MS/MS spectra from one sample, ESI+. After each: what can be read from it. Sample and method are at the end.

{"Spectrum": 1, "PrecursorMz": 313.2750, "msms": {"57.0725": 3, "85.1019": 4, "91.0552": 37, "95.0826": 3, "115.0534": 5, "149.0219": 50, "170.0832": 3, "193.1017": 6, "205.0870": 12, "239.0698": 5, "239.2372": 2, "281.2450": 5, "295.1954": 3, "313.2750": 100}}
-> Fragments with one fitting formula: 91.0552 C7H7+, 85.1019 C6H13+. Possible markers: 91.0552 (benzyl or tropylium). No confident formula. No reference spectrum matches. Elutes at 2.6 min.

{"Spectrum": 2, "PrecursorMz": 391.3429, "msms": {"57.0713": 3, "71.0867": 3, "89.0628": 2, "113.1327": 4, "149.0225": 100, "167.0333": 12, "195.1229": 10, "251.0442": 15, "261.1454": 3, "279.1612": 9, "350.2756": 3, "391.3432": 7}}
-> Ion formula C22H47O5+; adduct and structure open. Another ion of the same compound would help confirm this. Elutes at 2.6 min.

{"Spectrum": 3, "PrecursorMz": 408.3678, "msms": {"89.0607": 14, "133.0862": 16, "149.0241": 4, "151.0961": 4, "177.1127": 5, "195.1227": [100, "C8H19O5+"], "251.0469": 6, "391.1982": 2, "391.3422": [81, "C22H47O5+ loss of NH3"], "408.3688": [61, "C22H50NO5+ precursor"]}}
-> [M+NH4]+ of C22H46O5; a weak lead is 2-[2-[2-(2-tetradecoxyethoxy)ethoxy]ethoxy]ethanol, CCCCCCCCCCCCCCOCCOCCOCCOCCO or something close to it. Class: Organooxygen compounds. Elutes at 2.6 min.
Possible structures for C22H46O5 [M+NH4]+ (probability): 2-[2-[2-(2-tetradecoxyethoxy)ethoxy]ethoxy]ethanol, CCCCCCCCCCCCCCOCCOCCOCCOCCO: 51%; something else: 49%

{"Spectrum": 4, "PrecursorMz": 364.3426, "msms": {"89.0604": 20, "133.0861": 7, "151.0968": [100, "C6H15O4+"], "347.3174": [46, "C20H43O4+ loss of NH3"], "364.3431": [41, "C20H46NO4+ precursor"]}}
-> [M+NH4]+ of C20H42O4; probably 2-[2-(2-tetradecoxyethoxy)ethoxy]ethanol, CCCCCCCCCCCCCCOCCOCCOCCO or a near isomer. Class: Organooxygen compounds. Elutes at 2.7 min.
Possible structures for C20H42O4 [M+NH4]+ (probability): 2-[2-(2-tetradecoxyethoxy)ethoxy]ethanol, CCCCCCCCCCCCCCOCCOCCOCCO: 72%; something else: 28%

{"Spectrum": 5, "PrecursorMz": 637.3054, "msms": {"337.0254": 10, "393.0886": [11, "C15H23O8P2+"], "469.1195": [7, "C21H27O8P2+"], "525.1822": [30, "C25H35O8P2+"], "581.2442": [79, "C29H43O8P2+ loss of C4H8"], "635.2773": 2, "637.3068": [100, "C33H51O8P2+ precursor"]}}
-> Ion formula probably C33H51O8P2+. Another ion of the same compound would help confirm this. Elutes at 2.7 min.

{"Spectrum": 6, "PrecursorMz": 381.2984, "msms": {"102.1284": 7, "121.1019": [5, "C9H13+"], "131.0850": [3, "C10H11+"], "135.1161": [4, "C10H15+"], "145.1012": [3, "C11H13+"], "159.1151": 3, "205.1912": 3, "247.2386": 3, "271.2419": [21, "C20H31+"], "289.2541": [42, "C20H33O+ loss of C3H8O3"], "307.2631": [4, "C20H35O2+ loss of C3H6O2"], "321.2103": 12, "363.2952": 24, "381.2985": [100, "C23H41O4+ precursor"]}}
-> Ion C23H41O4+, likely [M+H]+ of C23H40O4; structure open. Elutes at 2.7 min.

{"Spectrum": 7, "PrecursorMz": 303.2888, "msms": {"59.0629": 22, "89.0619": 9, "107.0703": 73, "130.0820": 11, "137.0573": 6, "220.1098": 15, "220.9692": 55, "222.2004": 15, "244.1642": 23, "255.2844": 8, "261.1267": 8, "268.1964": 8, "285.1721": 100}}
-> Ion formula C18H39O3+; adduct and structure open. Another ion of the same compound would help confirm this. Elutes at 2.8 min.

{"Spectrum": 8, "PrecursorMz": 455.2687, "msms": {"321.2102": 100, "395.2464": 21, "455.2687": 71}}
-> Mass differences fit C2H4O2 to 395.2464. Formula candidates: C21H45O6P2+ (score 0.11, explains 82%). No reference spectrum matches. Elutes at 2.8 min.

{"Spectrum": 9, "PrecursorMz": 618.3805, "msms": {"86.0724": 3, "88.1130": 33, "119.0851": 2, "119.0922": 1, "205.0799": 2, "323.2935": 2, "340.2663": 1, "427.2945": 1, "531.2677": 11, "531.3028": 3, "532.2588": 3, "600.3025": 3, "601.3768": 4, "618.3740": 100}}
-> Fragments with one fitting formula: 119.0851 C9H11+, 88.1130 C5H14N+. No confident formula. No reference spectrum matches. Elutes at 2.8 min.

{"Spectrum": 10, "PrecursorMz": 654.3323, "msms": {"393.0840": 3, "525.1790": [9, "C25H35O8P2+"], "581.2435": [35, "C29H43O8P2+ loss of C4H11N"], "637.3065": [100, "C33H51O8P2+ loss of NH3"], "654.3339": [22, "C33H54NO8P2+ precursor"]}}
-> [M+NH4]+ of C33H50O8P2; best candidate, uncertain: CC(C)(C)c1ccc(OP2(=O)OCC3(CO2)COP(=O)(Oc2ccc(C(C)(C)C)cc2C(C)(C)C)OC3)c(C(C)(C)C)c1. Elutes at 2.8 min.
Possible structures for C33H50O8P2 [M+NH4]+ (probability): CC(C)(C)c1ccc(OP2(=O)OCC3(CO2)COP(=O)(Oc2ccc(C(C)(C)C)cc2C(C)(C)C)OC3)c(C(C)(C)C)c1: 63%; something else: 37%

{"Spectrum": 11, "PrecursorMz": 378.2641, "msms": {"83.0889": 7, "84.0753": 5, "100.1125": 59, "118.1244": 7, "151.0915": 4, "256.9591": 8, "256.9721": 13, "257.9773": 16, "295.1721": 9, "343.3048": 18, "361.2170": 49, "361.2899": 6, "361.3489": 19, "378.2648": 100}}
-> Ion formula probably C22H36NO4+. Elutes at 2.9 min.

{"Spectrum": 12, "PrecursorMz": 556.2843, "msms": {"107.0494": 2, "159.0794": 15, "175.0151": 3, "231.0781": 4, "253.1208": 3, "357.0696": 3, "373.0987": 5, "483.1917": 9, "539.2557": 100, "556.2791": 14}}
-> Mass differences fit NH3 to 539.2557. No confident formula. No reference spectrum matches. Elutes at 2.9 min.

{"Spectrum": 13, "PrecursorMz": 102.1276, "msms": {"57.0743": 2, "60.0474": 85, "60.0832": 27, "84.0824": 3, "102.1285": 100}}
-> Ion formula probably C6H16N+. Elutes at 2.9 min.

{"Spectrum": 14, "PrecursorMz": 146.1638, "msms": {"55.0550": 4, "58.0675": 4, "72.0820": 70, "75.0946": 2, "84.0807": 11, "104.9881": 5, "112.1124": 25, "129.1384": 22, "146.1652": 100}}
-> Mass differences fit NH3 to 129.1384. Fragments with one fitting formula: 129.1384 C7H17N2+. No confident formula. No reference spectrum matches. Elutes at 2.9 min.

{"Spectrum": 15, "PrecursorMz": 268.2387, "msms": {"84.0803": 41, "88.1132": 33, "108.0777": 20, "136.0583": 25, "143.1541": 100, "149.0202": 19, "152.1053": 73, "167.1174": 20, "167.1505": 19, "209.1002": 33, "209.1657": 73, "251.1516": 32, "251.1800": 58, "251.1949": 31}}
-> Mass differences fit C3H9N to 209.1657. Fragments with one fitting formula: 143.1541 C8H19N2+, 88.1132 C5H14N+, 84.0803 C5H10N+. Possible markers: 84.0803 (lysine or pipecolate immonium). No confident formula. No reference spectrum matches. Elutes at 3.0 min.

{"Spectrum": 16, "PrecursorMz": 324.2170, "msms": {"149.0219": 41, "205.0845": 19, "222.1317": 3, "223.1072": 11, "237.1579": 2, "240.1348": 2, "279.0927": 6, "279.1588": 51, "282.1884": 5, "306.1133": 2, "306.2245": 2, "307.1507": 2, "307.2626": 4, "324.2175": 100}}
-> Ion formula probably C18H30NO4+. A better scan would help confirm this. Elutes at 3.0 min.

{"Spectrum": 17, "PrecursorMz": 422.3842, "msms": {"57.0718": 3, "71.0864": 3, "85.1013": 2, "103.0744": 2, "195.1217": 2, "213.2190": 3, "271.2619": 16, "321.2083": 6, "329.3011": 8, "405.2505": 3, "405.3593": [100, "C23H49O5+ loss of NH3"], "422.3786": 35}}
-> Ion C23H52NO5+, likely [M+NH4]+ of C23H48O5; structure open. A better scan would help confirm this. Elutes at 3.0 min.
Possible structures for C23H48O5 [M+NH4]+ (probability): 2-[2-[2-(2-pentadecoxyethoxy)ethoxy]ethoxy]ethanol, CCCCCCCCCCCCCCCOCCOCCOCCOCCO: 43%; something else: 57%

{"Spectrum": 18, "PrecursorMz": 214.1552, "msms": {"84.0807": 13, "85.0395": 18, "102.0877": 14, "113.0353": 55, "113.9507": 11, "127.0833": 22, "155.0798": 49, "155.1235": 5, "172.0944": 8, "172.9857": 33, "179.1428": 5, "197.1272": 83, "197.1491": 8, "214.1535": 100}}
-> Fragments with one fitting formula: 85.0395 C3H5N2O+, 84.0807 C5H10N+. Possible markers: 84.0807 (lysine or pipecolate immonium). No confident formula. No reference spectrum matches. Elutes at 3.0 min.

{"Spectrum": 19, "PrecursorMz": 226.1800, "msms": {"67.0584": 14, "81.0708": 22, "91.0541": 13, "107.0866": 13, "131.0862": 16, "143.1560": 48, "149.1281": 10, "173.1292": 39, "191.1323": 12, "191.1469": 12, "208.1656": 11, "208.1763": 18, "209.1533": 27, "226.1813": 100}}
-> Ion formula C13H24NO2+; adduct and structure open. A better scan would help confirm this. Elutes at 3.1 min.

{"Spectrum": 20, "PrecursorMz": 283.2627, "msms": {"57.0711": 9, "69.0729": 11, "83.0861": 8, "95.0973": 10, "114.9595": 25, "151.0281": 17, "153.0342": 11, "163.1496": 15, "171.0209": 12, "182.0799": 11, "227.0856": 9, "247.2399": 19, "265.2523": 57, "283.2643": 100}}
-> Ion formula C18H35O2+; adduct and structure open. Elutes at 3.1 min.

{"Spectrum": 21, "PrecursorMz": 313.1441, "msms": {"65.0395": 3, "91.0542": [75, "C7H7+"], "121.0303": 5, "149.0222": 100, "205.0848": [36, "C12H13O3+"], "239.0708": [8, "C15H11O3+ loss of C4H10O"], "239.0826": 4, "253.2615": 5, "254.1364": 3, "271.9293": 3, "281.2407": 3, "296.2102": 6, "296.3359": 6, "313.1463": [60, "C19H21O4+ precursor"]}}
-> Ion formula C19H21O4+; adduct and structure open. Class: Benzene and substituted derivatives. A better scan would help confirm this. Elutes at 3.1 min.

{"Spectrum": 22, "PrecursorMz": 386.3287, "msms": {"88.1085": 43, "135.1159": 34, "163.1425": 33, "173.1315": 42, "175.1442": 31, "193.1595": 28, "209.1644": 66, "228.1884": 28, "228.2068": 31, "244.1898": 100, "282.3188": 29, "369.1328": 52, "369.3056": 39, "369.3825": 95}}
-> Ion formula probably C22H44NO4+. A better scan would help confirm this. Elutes at 3.1 min.

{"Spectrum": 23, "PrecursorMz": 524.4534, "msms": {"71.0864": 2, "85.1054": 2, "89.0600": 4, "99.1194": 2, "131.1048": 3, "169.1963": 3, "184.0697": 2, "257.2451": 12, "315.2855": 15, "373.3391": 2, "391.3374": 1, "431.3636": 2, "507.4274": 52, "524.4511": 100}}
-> Mass differences fit NH3 to 507.4274. Fragments with one fitting formula: 169.1963 C12H25+, 89.0600 C4H9O2+. No confident formula. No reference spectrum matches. Elutes at 3.1 min.

{"Spectrum": 24, "PrecursorMz": 345.3007, "msms": {"57.0728": 4, "71.0868": 4, "81.0693": 3, "85.1030": 4, "95.0851": [5, "C7H11+"], "109.1020": 3, "123.1162": 3, "253.2516": [23, "C17H33O+ loss of C3H8O3"], "262.9821": 4, "271.2653": [6, "C17H35O2+ loss of C3H6O2"], "285.1715": 6, "327.2903": [100, "C20H39O3+ loss of H2O"], "328.0814": 15, "345.3005": [42, "C20H41O4+ precursor"]}}
-> Tentatively the lipid MG 17:0 (C20H40O4, [M+H]+). Elutes at 3.1 min.

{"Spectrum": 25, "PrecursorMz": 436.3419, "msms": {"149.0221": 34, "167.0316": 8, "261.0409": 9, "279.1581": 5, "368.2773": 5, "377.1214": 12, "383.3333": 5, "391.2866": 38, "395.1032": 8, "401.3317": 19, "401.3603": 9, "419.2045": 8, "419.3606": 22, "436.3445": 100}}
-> Ion formula probably C26H46NO4+. Elutes at 3.1 min.

{"Spectrum": 26, "PrecursorMz": 691.4181, "msms": {"184.0733": 3, "301.1414": [31, "C16H22NaO4+"], "347.2128": 2, "413.2675": 86, "630.4766": 2, "631.3787": 2, "631.4875": 13, "650.4413": 2, "674.3423": 2, "691.4191": [100, "C40H60NaO8+ precursor"]}}
-> Ion formula probably C40H60NaO8+. Elutes at 3.2 min.

{"Spectrum": 27, "PrecursorMz": 362.3276, "msms": {"57.0725": 4, "71.0875": 4, "81.0713": 2, "85.1016": 3, "95.0859": [5, "C7H11+"], "97.1022": 2, "109.1018": 3, "123.1173": 2, "235.2422": 2, "253.2524": [28, "C17H33O+"], "271.2621": [8, "C17H35O2+ loss of C3H9NO2"], "327.2901": [100, "C20H39O3+ loss of H2O + NH3"], "345.3003": [58, "C20H41O4+ loss of NH3"], "362.3268": [19, "C20H44NO4+ precursor"]}}
-> Likely the lipid MG 17:0 (C20H40O4, [M+NH4]+). Elutes at 3.2 min.

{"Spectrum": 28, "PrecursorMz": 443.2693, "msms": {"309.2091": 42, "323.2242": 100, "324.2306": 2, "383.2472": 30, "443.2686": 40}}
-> Mass differences fit C2H4O2 to 383.2472. Formula candidates: C21H39N4O4S+ (score 0.09, explains 100%). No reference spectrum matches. Elutes at 3.2 min.

{"Spectrum": 29, "PrecursorMz": 579.2949, "msms": {"300.1906": 3, "301.1400": [100, "C16H22NaO4+"], "579.2938": [32, "C32H44NaO8+ precursor"]}}
-> Ion formula probably C32H44NaO8+. Elutes at 3.2 min.

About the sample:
Organism: Homo sapiens
Study design: Lipidomics of HuH-7_Lok liver cell lines with stable overexpression or shRNA knockdown of NAFLD-associated genes such as PNPLA3, GCKR, PPP1R3B and TM6SF2. All cells were loaded with oleate-BSA before collection. The design compares modified lines with vector or non-targeting controls.
Genotype: PNPLA3 knockdown (shRNA)
Medium: delipidated serum DMEM
Treatment: BSA-oleate
Strain: HuH-7_Lok
Dose: 200 µM oleate for 24 h
Material: HuH-7_Lok liver cell line cells
Project: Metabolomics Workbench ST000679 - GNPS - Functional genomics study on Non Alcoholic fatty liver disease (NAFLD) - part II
